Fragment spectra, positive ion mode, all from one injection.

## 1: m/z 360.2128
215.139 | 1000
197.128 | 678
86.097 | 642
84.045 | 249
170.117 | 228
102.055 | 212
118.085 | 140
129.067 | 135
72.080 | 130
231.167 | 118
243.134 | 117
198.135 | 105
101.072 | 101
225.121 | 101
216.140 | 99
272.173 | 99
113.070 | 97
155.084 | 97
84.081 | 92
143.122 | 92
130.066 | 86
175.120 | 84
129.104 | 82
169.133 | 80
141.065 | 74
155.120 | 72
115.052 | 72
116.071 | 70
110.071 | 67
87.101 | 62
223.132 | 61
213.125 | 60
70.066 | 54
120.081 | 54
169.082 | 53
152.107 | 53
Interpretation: [M+H]+ of C16H29N3O6; a weak lead is Glu-Ile-Val, CCC(C)C(NC(=O)C(N)CCC(=O)O)C(=O)NC(C(=O)O)C(C)C or something close to it. Likely class: Polypeptides. Eluted at 2.7 min.
Chance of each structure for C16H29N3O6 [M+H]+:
  Glu-Ile-Val, CCC(C)C(NC(=O)C(N)CCC(=O)O)C(=O)NC(C(=O)O)C(C)C 0.34
  Glu-Leu-Val, CC(C)CC(NC(=O)C(N)CCC(=O)O)C(=O)NC(C(=O)O)C(C)C 0.09
  something else 0.57
Assigned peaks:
  70.066 C4H8N+
  72.080 C4H10N+
  84.045 C4H6NO+
  84.081 C5H10N+
  86.097 C5H12N+
  101.072 C4H9N2O+
  102.055 C4H8NO2+
  110.071 C5H8N3+
  116.071 C5H10NO2+
  120.081 C8H10N+
  129.067 C5H9N2O2+
  130.066 C9H8N+
  141.065 C6H9N2O2+
  152.107 C9H14NO+
  169.082 C4H13N2O5+
  169.133 C9H17N2O+
  170.117 C9H16NO2+
  197.128 C10H17N2O2+
  215.139 C10H19N2O3+
  243.134 C11H19N2O4+

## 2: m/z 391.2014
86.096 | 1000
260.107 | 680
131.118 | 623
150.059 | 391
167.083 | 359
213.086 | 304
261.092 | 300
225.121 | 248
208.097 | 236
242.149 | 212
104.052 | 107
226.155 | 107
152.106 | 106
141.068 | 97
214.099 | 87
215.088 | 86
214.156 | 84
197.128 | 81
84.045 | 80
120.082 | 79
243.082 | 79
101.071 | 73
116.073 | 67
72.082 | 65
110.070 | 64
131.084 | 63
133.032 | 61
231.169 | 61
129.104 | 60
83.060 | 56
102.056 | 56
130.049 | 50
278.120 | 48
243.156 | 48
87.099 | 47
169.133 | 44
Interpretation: [M+H]+ of C16H30N4O5S; a weak lead is Leu-Gln-Met, CSCCC(NC(=O)C(CCC(N)=O)NC(=O)C(N)CC(C)C)C(=O)O or something close to it. Likely class: Polypeptides. Eluted at 2.8 min.
Chance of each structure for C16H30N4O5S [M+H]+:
  Leu-Gln-Met, CSCCC(NC(=O)C(CCC(N)=O)NC(=O)C(N)CC(C)C)C(=O)O 0.18
  Ile-Gln-Met, CCC(C)C(N)C(=O)NC(CCC(N)=O)C(=O)NC(CCSC)C(=O)O 0.05
  something else 0.77
Assigned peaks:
  83.060 C4H7N2+
  84.045 C4H6NO+
  86.096 C5H12N+
  101.071 C4H9N2O+
  102.056 C4H8NO2+
  120.082 C8H10N+
  130.049 C5H8NO3+
  131.118 C6H15N2O+
  133.032 C5H9O2S+
  150.059 C5H12NO2S+
  152.106 C9H14NO+
  167.083 C8H11N2O2+
  197.128 C10H17N2O2+
  208.097 C11H14NO3+
  213.086 C9H13N2O4+
  214.156 C10H20N3O2+
  226.155 C11H20N3O2+
  242.149 C11H20N3O3+
  260.107 C10H18N3O3S+

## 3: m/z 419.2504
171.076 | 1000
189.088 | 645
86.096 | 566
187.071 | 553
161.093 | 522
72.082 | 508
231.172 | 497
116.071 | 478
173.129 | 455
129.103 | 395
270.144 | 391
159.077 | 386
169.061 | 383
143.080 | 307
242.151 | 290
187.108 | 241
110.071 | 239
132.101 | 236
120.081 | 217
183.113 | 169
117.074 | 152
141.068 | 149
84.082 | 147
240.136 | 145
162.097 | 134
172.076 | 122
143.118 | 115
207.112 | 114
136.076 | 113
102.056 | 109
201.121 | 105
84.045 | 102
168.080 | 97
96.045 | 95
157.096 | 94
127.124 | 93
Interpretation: [M+H]+ of C18H34N4O7; a weak lead is CC(C)CC(NC(=O)C(NC(=O)C(NC(=O)C(N)CO)C(C)O)C(C)C)C(=O)O or something close to it. Eluted at 2.8 min.
Chance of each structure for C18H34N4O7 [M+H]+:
  CC(C)CC(NC(=O)C(NC(=O)C(NC(=O)C(N)CO)C(C)O)C(C)C)C(=O)O 0.22
  CCC(C)C(NC(=O)C(NC(=O)C(NC(=O)C(N)CO)C(C)O)C(C)C)C(=O)O (in silico) 0.04
  something else 0.74
Assigned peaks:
  84.045 C4H6NO+
  84.082 C5H10N+
  86.096 C5H12N+
  96.045 C5H6NO+
  110.071 C5H8N3+
  116.071 C5H10NO2+
  120.081 C8H10N+
  129.103 C6H13N2O+
  132.101 C6H14NO2+
  136.076 C8H10NO+
  143.118 C7H15N2O+
  157.096 C7H13N2O2+
  159.077 C6H11N2O3+
  161.093 C6H13N2O3+
  168.080 C12H10N+
  169.061 C7H9N2O3+
  171.076 C7H11N2O3+
  172.076 C11H10NO+
  173.129 C8H17N2O2+
  183.113 C9H15N2O2+
  187.071 C7H11N2O4+
  187.108 C8H15N2O3+
  189.088 C7H13N2O4+
  240.136 C13H20O4+•

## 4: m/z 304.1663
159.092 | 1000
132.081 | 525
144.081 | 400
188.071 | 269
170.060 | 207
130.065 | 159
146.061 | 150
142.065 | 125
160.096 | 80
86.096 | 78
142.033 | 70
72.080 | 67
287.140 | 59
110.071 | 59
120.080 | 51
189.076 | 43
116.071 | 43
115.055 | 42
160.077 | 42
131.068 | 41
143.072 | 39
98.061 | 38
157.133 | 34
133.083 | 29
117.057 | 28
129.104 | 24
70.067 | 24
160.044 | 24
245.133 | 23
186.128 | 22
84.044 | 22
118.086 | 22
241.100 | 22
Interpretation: [M+H]+ of C16H21N3O3; probably tryptophylvaline, CC(C)C(NC(=O)C(N)Cc1c[nH]c2ccccc12)C(=O)O or a near isomer. Likely class: Carboxylic acids and derivatives. Eluted at 2.8 min.
Chance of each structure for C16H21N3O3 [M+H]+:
  tryptophylvaline, CC(C)C(NC(=O)C(N)Cc1c[nH]c2ccccc12)C(=O)O 0.71
  something else 0.29
Assigned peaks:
  72.080 C4H10N+
  86.096 C5H12N+
  110.071 C5H8N3+
  115.055 C9H7+
  116.071 C5H10NO2+
  130.065 C9H8N+
  132.081 C9H10N+
  142.065 C10H8N+
  144.081 C10H10N+
  159.092 C10H11N2+
  170.060 C11H8NO+
  188.071 C11H10NO2+
  287.140 C16H19N2O3+ (loss of NH3)

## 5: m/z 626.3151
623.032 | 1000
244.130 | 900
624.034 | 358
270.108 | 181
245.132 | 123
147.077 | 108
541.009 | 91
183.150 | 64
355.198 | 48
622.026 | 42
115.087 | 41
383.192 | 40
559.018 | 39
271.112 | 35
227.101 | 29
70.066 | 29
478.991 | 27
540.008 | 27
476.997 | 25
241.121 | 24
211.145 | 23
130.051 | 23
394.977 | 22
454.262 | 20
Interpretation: Tentative composition C27H44N7O10+. Some main peaks are unassigned, so the spectrum may be mixed. Eluted at 2.8 min.

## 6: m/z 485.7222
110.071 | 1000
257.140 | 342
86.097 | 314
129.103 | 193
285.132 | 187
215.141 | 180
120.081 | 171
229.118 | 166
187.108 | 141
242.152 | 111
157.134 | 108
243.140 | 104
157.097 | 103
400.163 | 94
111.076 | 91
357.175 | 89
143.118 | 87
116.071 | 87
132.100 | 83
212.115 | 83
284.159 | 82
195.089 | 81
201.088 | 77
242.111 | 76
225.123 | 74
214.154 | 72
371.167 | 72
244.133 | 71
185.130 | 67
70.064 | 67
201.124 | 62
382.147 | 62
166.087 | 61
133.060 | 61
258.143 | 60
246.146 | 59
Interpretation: Low-mass fragments fit 157.097 C7H13N2O2+, 143.118 C7H15N2O+, 129.103 C6H13N2O+, 120.081 C8H10N+, 110.071 C5H8N3+, 86.097 C5H12N+. Often a marker: 120.081 (phenylalanine immonium), 110.071 (histidine immonium), 86.097 (leucine or isoleucine immonium); isomers are possible. Eluted at 2.8 min.

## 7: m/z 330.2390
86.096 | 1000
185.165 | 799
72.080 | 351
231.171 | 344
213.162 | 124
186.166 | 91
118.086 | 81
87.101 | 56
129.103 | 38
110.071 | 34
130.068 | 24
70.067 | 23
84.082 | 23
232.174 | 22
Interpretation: Ion C16H32N3O4+, likely [M+H]+ of C16H31N3O4; structure open. Eluted at 2.9 min.
Chance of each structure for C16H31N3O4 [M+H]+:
  Leu-Val-Val, CC(C)CC(N)C(=O)NC(C(=O)NC(C(=O)O)C(C)C)C(C)C 0.11
  Ile-Val-Val, CCC(C)C(N)C(=O)NC(C(=O)NC(C(=O)O)C(C)C)C(C)C 0.05
  Val-Ile-Val, CCC(C)C(NC(=O)C(N)C(C)C)C(=O)NC(C(=O)O)C(C)C 0.05
  Val-Leu-Val, CC(C)CC(NC(=O)C(N)C(C)C)C(=O)NC(C(=O)O)C(C)C 0.03
  something else 0.76
Assigned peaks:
  72.080 C4H10N+
  86.096 C5H12N+
  118.086 C5H12NO2+
  185.165 C10H21N2O+
  231.171 C11H23N2O3+ (loss of C5H9NO)

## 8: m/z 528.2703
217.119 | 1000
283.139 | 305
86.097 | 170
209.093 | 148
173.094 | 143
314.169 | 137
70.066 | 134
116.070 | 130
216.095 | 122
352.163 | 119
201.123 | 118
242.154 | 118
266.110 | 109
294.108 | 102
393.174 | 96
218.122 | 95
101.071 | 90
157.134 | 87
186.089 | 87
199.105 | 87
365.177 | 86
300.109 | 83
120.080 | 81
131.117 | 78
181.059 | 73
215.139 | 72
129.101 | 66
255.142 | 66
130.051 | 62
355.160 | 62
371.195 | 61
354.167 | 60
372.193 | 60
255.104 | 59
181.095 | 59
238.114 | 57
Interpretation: Low-mass fragments fit 157.134 C8H17N2O+, 101.071 C4H9N2O+, 86.097 C5H12N+. Often a marker: 86.097 (leucine or isoleucine immonium); isomers are possible. Eluted at 2.9 min.

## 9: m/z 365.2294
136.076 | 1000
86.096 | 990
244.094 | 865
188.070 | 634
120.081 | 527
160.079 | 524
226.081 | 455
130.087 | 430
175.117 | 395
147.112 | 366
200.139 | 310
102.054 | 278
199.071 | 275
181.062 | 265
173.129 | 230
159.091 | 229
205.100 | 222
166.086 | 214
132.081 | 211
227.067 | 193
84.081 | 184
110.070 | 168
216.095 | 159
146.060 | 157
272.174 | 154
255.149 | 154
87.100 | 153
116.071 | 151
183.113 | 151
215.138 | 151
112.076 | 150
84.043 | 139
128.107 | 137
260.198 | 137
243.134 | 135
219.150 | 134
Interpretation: Low-mass fragments fit 159.091 C10H11N2+, 136.076 C8H10NO+, 132.081 C9H10N+, 130.087 C6H12NO2+, 128.107 C7H14NO+, 120.081 C8H10N+, 116.071 C5H10NO2+, 112.076 C6H10NO+, 86.096 C5H12N+, 84.081 C5H10N+. Often a marker: 159.091 (tryptophan immonium), 136.076 (tyrosine immonium), 120.081 (phenylalanine immonium); isomers are possible. Eluted at 3.0 min.

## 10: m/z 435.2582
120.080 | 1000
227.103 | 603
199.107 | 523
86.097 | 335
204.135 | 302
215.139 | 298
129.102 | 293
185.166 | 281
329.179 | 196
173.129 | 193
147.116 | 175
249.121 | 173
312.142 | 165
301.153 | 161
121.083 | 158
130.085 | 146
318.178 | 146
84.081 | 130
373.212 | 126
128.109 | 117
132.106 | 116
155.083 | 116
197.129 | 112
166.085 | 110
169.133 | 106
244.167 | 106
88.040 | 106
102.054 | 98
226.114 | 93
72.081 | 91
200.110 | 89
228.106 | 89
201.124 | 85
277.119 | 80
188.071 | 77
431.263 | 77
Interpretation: Low-mass fragments fit 173.129 C8H17N2O2+, 169.133 C9H17N2O+, 129.102 C6H13N2O+, 120.080 C8H10N+, 88.040 C3H6NO2+, 86.097 C5H12N+, 84.081 C5H10N+, 72.081 C4H10N+. Often a marker: 120.080 (phenylalanine immonium), 86.097 (leucine or isoleucine immonium); isomers are possible. Eluted at 3.0 min.

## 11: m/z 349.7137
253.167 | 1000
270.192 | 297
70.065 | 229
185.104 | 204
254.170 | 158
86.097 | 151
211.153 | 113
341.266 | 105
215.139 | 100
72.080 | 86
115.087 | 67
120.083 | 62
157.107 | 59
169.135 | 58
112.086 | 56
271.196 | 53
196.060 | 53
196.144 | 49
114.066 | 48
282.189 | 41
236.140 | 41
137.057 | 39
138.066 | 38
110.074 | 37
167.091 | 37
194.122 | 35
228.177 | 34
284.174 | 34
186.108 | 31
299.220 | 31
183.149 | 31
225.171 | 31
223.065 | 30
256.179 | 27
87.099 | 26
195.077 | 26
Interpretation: Low-mass fragments fit 72.080 C4H10N+, 70.065 C4H8N+. Often a marker: 70.065 (proline immonium); isomers are possible. Eluted at 3.0 min.

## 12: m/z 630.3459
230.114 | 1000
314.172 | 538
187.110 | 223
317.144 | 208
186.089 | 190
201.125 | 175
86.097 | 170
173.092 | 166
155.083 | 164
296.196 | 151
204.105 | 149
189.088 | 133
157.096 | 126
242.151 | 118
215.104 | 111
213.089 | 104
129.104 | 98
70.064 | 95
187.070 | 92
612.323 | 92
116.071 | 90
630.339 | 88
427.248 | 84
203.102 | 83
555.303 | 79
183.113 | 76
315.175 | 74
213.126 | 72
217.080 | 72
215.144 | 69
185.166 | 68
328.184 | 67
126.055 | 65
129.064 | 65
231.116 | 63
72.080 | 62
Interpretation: Ion C27H48N7O10+, likely [M+H]+ of C27H47N7O10; structure open. Likely class: Polypeptides. A better scan would help confirm this. Eluted at 3.0 min.
Assigned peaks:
  70.064 C4H8N+
  72.080 C4H10N+
  86.097 C5H12N+
  116.071 C5H10NO2+
  126.055 C6H8NO2+
  173.092 C7H13N2O3+
  183.113 C9H15N2O2+
  185.166 C10H21N2O+
  187.070 C7H11N2O4+
  187.110 C11H13N3+•
  189.088 C8H9N6+
  201.125 C12H15N3+•
  203.102 C8H15N2O4+
  213.089 C10H9N6+
  215.104 C10H11N6+
  215.144 C15H19O+
  242.151 C11H20N3O3+
  296.196 C15H26N3O3+
  314.172 C15H20N7O+
  317.144 C11H25O10+
  555.303 C26H43N4O9+ (loss of CH5N3O)
  630.339 C27H48N7O10+ (precursor)

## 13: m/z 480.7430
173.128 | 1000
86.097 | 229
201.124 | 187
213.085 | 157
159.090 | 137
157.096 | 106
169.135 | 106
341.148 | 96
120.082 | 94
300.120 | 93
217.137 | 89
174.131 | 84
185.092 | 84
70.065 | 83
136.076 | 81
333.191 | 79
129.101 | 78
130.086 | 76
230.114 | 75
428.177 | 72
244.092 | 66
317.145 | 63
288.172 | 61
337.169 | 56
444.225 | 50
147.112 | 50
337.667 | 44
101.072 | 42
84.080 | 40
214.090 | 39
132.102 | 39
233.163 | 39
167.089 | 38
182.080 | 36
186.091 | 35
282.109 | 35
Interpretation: Low-mass fragments fit 173.128 C8H17N2O2+, 136.076 C8H10NO+, 130.086 C6H12NO2+, 86.097 C5H12N+, 70.065 C4H8N+. Often a marker: 86.097 (leucine or isoleucine immonium); isomers are possible. Eluted at 3.1 min.

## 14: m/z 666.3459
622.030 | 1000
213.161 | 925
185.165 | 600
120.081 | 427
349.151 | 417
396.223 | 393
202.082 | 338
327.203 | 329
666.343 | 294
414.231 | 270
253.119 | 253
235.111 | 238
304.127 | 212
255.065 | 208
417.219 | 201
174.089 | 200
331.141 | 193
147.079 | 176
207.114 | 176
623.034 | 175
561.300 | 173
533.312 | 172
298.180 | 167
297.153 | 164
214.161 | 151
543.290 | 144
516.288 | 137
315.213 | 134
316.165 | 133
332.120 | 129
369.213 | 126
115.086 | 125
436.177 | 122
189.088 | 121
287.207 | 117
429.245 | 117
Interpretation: Ion C30H48N7O10+, likely [M+H]+ of C30H47N7O10; structure open. Likely class: Polypeptides. Eluted at 3.1 min.
Chance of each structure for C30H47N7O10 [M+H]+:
  CC(C)CC(NC(=O)C(N)C(C)C)C(=O)NC(CC(N)=O)C(=O)NC(CO)C(=O)NC(Cc1ccccc1)C(=O)NC(CO)C(=O)O (in silico) 0.13
  something else 0.87
Assigned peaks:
  115.086 C5H11N2O+
  120.081 C8H10N+
  147.079 C8H9N3+•
  185.165 C10H21N2O+
  189.088 C8H9N6+
  202.082 C7H12N3O4+
  235.111 C15H13N3+•
  253.119 C12H17N2O4+
  255.065 C15H11O4+
  287.207 C13H27N4O3+
  297.153 C8H21N6O6+
  298.180 C19H24NO2+
  315.213 C13H27N6O3+
  316.165 C15H20N6O2+•
  327.203 C15H27N4O4+
  332.120 C11H18N5O7+
  349.151 C16H21N4O5+
  369.213 C17H29N4O5+
  414.231 C13H32N7O8+
  417.219 C14H33N4O10+
  561.300 C24H43N5O10+•
  666.343 C30H48N7O10+ (precursor)

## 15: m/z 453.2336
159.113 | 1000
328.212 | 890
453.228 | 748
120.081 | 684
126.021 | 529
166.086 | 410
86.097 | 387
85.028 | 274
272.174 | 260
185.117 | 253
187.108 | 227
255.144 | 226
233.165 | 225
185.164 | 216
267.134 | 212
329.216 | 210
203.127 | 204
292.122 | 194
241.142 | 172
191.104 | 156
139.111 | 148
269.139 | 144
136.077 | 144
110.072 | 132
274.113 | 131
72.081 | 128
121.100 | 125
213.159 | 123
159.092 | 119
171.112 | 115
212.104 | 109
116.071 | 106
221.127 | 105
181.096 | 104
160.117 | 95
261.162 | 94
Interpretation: Low-mass fragments fit 159.113 C7H15N2O2+, 159.092 C10H11N2+, 120.081 C8H10N+, 110.072 C5H8N3+, 86.097 C5H12N+, 85.028 C4H5O2+, 72.081 C4H10N+. Often a marker: 120.081 (phenylalanine immonium), 86.097 (leucine or isoleucine immonium); isomers are possible. Eluted at 3.1 min.

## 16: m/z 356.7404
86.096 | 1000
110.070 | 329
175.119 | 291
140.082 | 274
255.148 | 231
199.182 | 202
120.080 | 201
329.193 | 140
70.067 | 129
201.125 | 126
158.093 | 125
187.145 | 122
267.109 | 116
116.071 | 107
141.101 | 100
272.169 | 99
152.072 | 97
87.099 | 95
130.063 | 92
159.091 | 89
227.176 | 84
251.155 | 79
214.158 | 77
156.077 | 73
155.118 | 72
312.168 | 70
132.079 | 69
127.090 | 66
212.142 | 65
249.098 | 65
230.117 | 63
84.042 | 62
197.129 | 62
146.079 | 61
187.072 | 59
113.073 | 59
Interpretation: Low-mass fragments fit 156.077 C6H10N3O2+, 155.118 C8H15N2O+, 140.082 C6H10N3O+, 120.080 C8H10N+, 116.071 C5H10NO2+, 86.096 C5H12N+. Often a marker: 120.080 (phenylalanine immonium), 86.096 (leucine or isoleucine immonium); isomers are possible. Eluted at 3.1 min.

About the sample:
Organism: Acinonyx jubatus
Instrument: maXis
Material: feces
Health: healthy
Dataset: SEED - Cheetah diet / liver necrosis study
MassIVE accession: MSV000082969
